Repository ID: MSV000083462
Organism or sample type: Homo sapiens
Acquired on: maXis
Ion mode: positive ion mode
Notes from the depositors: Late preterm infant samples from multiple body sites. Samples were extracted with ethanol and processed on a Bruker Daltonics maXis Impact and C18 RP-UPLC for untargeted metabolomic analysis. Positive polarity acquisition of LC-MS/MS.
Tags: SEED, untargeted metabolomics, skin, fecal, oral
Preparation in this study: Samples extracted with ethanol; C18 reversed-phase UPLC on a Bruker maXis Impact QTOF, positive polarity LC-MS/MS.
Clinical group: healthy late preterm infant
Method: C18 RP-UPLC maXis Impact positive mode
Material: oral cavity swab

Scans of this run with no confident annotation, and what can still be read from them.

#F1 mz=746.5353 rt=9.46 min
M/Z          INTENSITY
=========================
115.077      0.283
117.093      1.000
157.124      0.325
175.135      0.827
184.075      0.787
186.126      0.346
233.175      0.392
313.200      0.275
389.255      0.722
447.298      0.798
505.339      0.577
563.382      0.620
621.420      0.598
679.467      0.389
By mass alone: 157.124 C9H17O2+, 117.093 C6H13O2+, 115.077 C6H11O2+.

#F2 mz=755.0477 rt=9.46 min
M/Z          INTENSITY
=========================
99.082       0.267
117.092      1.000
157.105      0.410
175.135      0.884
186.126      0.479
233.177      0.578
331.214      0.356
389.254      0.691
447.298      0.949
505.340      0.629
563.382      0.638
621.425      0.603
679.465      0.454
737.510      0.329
By mass alone: 117.092 C6H13O2+, 99.082 C6H11O+.

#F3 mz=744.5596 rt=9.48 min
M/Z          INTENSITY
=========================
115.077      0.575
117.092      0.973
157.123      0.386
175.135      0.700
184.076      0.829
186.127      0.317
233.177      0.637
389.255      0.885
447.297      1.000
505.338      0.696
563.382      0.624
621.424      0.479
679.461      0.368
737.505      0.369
Tentative composition C41H79NO8P+.

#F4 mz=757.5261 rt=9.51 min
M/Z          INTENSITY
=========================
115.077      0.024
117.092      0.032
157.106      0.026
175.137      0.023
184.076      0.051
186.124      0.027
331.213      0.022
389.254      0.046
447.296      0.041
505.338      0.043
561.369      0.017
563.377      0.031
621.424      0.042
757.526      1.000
Tentative composition C42H75N2NaO6P+. Another ion of the same compound would help confirm this. Estimated probability 0.87.
Peak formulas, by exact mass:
  m/z 115.077 C6H11O2+
  m/z 117.092 C6H13O2+
  m/z 184.076 C12H10NO+
  m/z 186.124 C11H17NNa+
  m/z 757.526 C42H75N2NaO6P+ precursor

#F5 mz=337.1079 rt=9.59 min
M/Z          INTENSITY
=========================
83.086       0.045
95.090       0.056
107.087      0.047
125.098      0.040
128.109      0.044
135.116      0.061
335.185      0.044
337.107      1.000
Tentative composition C18H18NaO5+. A better scan would help confirm this.

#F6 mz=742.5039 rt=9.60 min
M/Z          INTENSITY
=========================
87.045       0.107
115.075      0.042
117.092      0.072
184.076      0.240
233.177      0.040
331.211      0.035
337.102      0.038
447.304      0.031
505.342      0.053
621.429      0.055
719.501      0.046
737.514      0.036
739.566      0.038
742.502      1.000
By mass alone: 117.092 C6H13O2+, 87.045 C4H7O2+. Tentative formulas, best first: C40H73NO9P+ (score 0.16, explains 77%).

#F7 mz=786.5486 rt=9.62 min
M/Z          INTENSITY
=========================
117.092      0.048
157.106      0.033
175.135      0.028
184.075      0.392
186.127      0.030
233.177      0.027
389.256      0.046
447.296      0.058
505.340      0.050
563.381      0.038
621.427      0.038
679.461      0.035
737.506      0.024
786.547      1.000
Tentative composition C44H78NNaO7P+. Another ion of the same compound would help confirm this. Estimated probability 0.70.
Peak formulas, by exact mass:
  m/z 117.092 C6H13O2+
  m/z 563.381 C31H57NaO5P+
  m/z 786.547 C44H78NNaO7P+ precursor

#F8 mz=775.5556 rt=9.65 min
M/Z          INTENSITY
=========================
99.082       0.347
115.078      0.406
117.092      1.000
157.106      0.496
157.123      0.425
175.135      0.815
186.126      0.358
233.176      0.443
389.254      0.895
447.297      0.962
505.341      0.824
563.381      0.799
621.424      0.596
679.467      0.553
By mass alone: 117.092 C6H13O2+.

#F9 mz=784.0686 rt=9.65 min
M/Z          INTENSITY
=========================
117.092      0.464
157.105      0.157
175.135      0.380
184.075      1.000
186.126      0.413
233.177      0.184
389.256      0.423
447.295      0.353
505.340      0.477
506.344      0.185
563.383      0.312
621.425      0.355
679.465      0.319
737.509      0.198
By mass alone: 117.092 C6H13O2+.

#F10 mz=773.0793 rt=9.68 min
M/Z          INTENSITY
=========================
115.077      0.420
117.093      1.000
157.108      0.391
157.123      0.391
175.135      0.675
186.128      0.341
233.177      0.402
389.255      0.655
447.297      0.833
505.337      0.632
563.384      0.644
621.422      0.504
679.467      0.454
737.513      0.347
By mass alone: 117.093 C6H13O2+.

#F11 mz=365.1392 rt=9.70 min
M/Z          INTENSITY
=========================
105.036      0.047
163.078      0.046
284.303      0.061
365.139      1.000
Tentative composition C20H22NaO5+. A better scan would help confirm this.

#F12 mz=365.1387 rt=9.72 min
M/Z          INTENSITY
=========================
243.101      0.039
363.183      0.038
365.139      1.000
Tentative composition C20H22NaO5+. A better scan would help confirm this. Estimated probability 0.86.

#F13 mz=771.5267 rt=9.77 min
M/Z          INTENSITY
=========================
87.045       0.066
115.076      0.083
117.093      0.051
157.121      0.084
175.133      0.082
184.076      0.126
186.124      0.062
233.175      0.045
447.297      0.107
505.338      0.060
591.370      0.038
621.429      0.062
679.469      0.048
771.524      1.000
By mass alone: 117.093 C6H13O2+, 87.045 C4H7O2+.

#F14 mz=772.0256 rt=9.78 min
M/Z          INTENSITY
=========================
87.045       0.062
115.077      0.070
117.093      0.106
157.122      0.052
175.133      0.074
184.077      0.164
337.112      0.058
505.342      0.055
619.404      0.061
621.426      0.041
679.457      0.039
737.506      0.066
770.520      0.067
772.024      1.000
By mass alone: 117.093 C6H13O2+, 115.077 C6H11O2+, 87.045 C4H7O2+.

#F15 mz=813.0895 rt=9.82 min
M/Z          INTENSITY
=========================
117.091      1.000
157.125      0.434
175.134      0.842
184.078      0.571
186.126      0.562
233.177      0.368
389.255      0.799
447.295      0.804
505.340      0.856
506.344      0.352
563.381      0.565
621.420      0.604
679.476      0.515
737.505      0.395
No confident match or formula.
